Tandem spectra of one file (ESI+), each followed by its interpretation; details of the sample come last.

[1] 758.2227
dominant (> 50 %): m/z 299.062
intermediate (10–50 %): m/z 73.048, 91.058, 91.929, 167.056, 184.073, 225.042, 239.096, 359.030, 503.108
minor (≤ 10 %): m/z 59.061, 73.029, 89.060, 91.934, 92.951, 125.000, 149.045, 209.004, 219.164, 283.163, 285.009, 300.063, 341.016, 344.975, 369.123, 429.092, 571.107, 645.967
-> Likely siloxane background ion. Confidence 0.95. Observed at 193 s.

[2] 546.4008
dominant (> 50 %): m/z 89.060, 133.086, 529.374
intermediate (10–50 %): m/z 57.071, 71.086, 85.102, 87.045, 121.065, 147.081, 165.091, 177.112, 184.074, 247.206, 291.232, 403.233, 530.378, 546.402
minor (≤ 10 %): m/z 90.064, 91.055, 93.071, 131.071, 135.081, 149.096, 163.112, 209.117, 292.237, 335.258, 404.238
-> Tentatively CCCCCCCCCc1ccc(OCCOCCOCCOCCOCCOCCOCCO)cc1 (C29H52O8, [M+NH4]+). Likely class: Phenol ethers. Confidence 0.55. Observed at 201 s.
Structure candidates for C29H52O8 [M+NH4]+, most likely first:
  CCCCCCCCCc1ccc(OCCOCCOCCOCCOCCOCCOCCO)cc1 (0.55)
  CCCCCCC(C)(C)c1ccc(OCCOCCOCCOCCOCCOCCOCCO)cc1 (0.09)
  CCC(C)CCC(CC)c1ccc(OCCOCCOCCOCCOCCOCCOCCO)cc1 (0.04)
  none of these (0.32)
Annotated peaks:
  57.071: C4H9+
  71.086: C5H11+
  85.102: C6H13+
  87.045: C4H7O2+
  93.071: C7H9+
  121.065: C8H9O+
  135.081: C9H11O+
  147.081: C10H11O+
  149.096: C10H13O+
  165.091: C10H13O2+
  209.117: C12H17O3+
  247.206: C17H27O+
  291.232: C19H31O2+
  403.233: C20H35O8+
  529.374: C29H53O8+
  546.402: C29H56NO8+ precursor

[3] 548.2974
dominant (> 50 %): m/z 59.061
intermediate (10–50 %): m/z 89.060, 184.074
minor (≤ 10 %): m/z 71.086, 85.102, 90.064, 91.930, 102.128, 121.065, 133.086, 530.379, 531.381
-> By mass alone: 102.128 C6H16N+, 89.060 C4H9O2+, 59.061 C2H7N2+. Observed at 208 s.

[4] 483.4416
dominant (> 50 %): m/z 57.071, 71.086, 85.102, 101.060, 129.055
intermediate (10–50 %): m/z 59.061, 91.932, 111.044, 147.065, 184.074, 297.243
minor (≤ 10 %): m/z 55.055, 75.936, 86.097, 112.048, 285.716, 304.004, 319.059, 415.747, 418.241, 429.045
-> Ranked ion formulas (unconfirmed): C30H59O4+, score 0.78. The first would be C30H58O4 as [M+H]+. Under C30H59O4+: fragments: 297.243 C18H33O3+, 147.065 C6H11O4+, 129.055 C6H9O3+, 111.044 C6H7O2+, 101.060 C5H9O2+, 85.102 C6H13+, 71.086 C5H11+, 57.071 C4H9+, 55.055 C4H7+. Observed at 188 s.

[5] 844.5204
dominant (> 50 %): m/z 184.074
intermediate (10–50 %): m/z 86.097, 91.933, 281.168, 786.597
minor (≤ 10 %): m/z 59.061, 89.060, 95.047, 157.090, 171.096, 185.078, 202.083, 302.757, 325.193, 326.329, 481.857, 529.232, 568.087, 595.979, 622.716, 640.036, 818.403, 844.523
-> By mass alone: 89.060 C4H9O2+, 86.097 C5H12N+, 59.061 C2H7N2+. Observed at 197 s.

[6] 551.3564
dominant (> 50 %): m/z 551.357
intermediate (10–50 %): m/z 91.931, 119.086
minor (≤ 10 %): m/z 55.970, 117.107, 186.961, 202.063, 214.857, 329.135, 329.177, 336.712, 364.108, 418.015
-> Best ion formula, uncertain: C29H52NaO8+. This ion alone may not settle the call. Observed at 201 s.

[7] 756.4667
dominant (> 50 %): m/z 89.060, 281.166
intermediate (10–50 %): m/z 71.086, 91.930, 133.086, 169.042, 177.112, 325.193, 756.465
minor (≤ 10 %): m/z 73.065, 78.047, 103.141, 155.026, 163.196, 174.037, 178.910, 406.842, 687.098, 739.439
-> By mass alone: 89.060 C4H9O2+, 71.086 C5H11+. Ranked ion formulas (unconfirmed): C38H66N3O12+, score 0.21. Observed at 195 s.

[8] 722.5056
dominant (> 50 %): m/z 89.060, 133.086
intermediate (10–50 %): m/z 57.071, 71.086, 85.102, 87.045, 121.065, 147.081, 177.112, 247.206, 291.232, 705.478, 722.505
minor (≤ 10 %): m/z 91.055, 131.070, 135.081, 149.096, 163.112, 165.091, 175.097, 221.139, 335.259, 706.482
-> [M+NH4]+ of C37H68O12; a weak lead is CCCCCCCCCc1ccc(OCCOCCOCCOCCOCCOCCOCCOCCOCCOCCOCCO)cc1 or something close to it. Likely class: Phenol ethers. Confidence 0.52. Observed at 188 s.
Structure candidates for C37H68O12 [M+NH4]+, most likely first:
  CCCCCCCCCc1ccc(OCCOCCOCCOCCOCCOCCOCCOCCOCCOCCOCCO)cc1 (0.37)
  CCCCCCC(C)(C)c1ccc(OCCOCCOCCOCCOCCOCCOCCOCCOCCOCCOCCO)cc1 (0.11)
  CCC(C)CCC(CC)c1ccc(OCCOCCOCCOCCOCCOCCOCCOCCOCCOCCOCCO)cc1 (0.06)
  none of these (0.46)
Annotated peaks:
  57.071: C4H9+
  71.086: C5H11+
  85.102: C6H13+
  87.045: C4H7O2+
  89.060: C4H9O2+
  91.055: C7H7+
  121.065: C8H9O+
  131.070: C6H11O3+
  133.086: C6H13O3+
  135.081: C9H11O+
  147.081: C10H11O+
  149.096: C10H13O+
  165.091: C10H13O2+
  175.097: C8H15O4+
  177.112: C8H17O4+
  247.206: C17H27O+
  291.232: C19H31O2+
  335.259: C21H35O3+
  705.478: C37H69O12+
  722.505: C37H72NO12+ precursor

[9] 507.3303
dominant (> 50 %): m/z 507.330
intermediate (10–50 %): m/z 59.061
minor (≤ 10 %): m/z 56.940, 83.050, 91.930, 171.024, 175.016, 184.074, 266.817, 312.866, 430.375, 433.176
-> The ion is C27H48NaO7+. This ion alone may not settle the call. Observed at 203 s.

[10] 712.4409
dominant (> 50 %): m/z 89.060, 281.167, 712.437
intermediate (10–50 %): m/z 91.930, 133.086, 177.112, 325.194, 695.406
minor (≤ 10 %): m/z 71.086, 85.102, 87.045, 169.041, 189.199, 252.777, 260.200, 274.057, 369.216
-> By mass alone: 89.060 C4H9O2+, 87.045 C4H7O2+, 85.102 C6H13+, 71.086 C5H11+. Ranked ion formulas (unconfirmed): C34H67NO12P+, score 0.21. Observed at 206 s.

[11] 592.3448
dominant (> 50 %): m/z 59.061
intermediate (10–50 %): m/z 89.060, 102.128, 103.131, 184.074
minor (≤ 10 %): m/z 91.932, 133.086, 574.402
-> By mass alone: 102.128 C6H16N+, 89.060 C4H9O2+, 59.061 C2H7N2+. Observed at 206 s.

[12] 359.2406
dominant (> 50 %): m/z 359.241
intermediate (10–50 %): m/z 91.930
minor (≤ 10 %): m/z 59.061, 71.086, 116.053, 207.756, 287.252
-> The ion is C17H36NaO6+. This ion alone may not settle the call. Observed at 189 s.

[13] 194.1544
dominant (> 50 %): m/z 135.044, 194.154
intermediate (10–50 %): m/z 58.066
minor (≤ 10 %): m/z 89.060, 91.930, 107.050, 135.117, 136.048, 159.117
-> Best ion formula, uncertain: C12H20NO+. The call may need more than this one scan. Observed at 200 s.

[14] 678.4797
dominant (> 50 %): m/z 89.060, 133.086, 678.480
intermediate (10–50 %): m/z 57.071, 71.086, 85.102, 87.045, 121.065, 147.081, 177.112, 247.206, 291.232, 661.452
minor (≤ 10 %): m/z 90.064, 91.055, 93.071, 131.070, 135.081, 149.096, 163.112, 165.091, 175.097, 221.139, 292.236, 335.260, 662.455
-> [M+NH4]+ of C35H64O11; a weak lead is CC(C)CCCCCCc1ccc(OCCOCCOCCOCCOCCOCCOCCOCCOCCOCCO)cc1 or something close to it. Likely class: Phenol ethers. Confidence 0.52. Observed at 192 s.
Structure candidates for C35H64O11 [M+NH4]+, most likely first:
  CCCCCCCCCc1ccc(OCCOCCOCCOCCOCCOCCOCCOCCOCCOCCO)cc1 (0.29)
  CCCCCCC(C)(C)c1ccc(OCCOCCOCCOCCOCCOCCOCCOCCOCCOCCO)cc1 (0.14)
  CC(C)C(C)CC(C)(C)c1ccc(OCCOCCOCCOCCOCCOCCOCCOCCOCCOCCO)cc1 (0.06)
  CC(C)CCCCCCc1ccc(OCCOCCOCCOCCOCCOCCOCCOCCOCCOCCO)cc1 (0.03)
  none of these (0.48)
Annotated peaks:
  57.071: C4H9+
  71.086: C5H11+
  85.102: C6H13+
  87.045: C4H7O2+
  89.060: C4H9O2+
  93.071: C7H9+
  121.065: C8H9O+
  131.070: C6H11O3+
  133.086: C6H13O3+
  135.081: C9H11O+
  147.081: C10H11O+
  149.096: C10H13O+
  163.112: C11H15O+
  165.091: C10H13O2+
  177.112: C8H17O4+
  247.206: C17H27O+
  291.232: C19H31O2+
  335.260: C21H35O3+
  661.452: C35H65O11+
  678.480: C35H68NO11+ precursor

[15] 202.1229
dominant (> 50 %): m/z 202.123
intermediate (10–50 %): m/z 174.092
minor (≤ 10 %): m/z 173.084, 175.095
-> Tentatively 6-ethoxy-2,4-dimethylquinoline, CCOc1ccc2nc(C)cc(C)c2c1 (C13H15NO, [M+H]+). Confidence 0.66. Observed at 197 s.
Structure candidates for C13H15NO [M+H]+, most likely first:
  6-ethoxy-2,4-dimethylquinoline, CCOc1ccc2nc(C)cc(C)c2c1 (0.66)
  none of these (0.34)
Annotated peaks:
  174.092: C11H12NO+
  202.123: C13H16NO+ precursor

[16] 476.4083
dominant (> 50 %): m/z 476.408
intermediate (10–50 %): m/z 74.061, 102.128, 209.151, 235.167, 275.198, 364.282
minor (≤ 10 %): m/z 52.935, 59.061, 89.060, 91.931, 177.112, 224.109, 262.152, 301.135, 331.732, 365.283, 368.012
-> By mass alone: 102.128 C6H16N+, 89.060 C4H9O2+, 74.061 C3H8NO+, 59.061 C2H7N2+. Observed at 198 s.

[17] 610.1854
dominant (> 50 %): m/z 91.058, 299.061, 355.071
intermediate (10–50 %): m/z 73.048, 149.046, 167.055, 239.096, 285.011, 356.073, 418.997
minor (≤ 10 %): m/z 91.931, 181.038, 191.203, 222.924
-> Likely siloxane background ion. Confidence 0.95. Observed at 187 s.

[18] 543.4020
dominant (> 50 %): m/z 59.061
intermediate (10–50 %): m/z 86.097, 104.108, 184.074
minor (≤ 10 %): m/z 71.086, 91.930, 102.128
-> By mass alone: 104.108 C5H14NO+, 86.097 C5H12N+, 71.086 C5H11+, 59.061 C2H7N2+. Observed at 204 s.

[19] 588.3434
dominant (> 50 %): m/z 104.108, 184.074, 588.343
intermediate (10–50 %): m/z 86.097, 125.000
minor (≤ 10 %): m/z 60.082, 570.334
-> By mass alone: 104.108 C5H14NO+, 86.097 C5H12N+, 60.082 C3H10N+. Ranked ion formulas (unconfirmed): C35H46N3O5+, score 0.28. Observed at 192 s.

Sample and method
Source: Homo sapiens
Mass spectrometer: Q-Exactive
Preparation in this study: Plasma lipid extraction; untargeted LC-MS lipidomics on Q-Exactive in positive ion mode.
Method: positive mode LC-MS, Q-Exactive
Material: plasma
Clinical group: early-stage lung cancer
Project: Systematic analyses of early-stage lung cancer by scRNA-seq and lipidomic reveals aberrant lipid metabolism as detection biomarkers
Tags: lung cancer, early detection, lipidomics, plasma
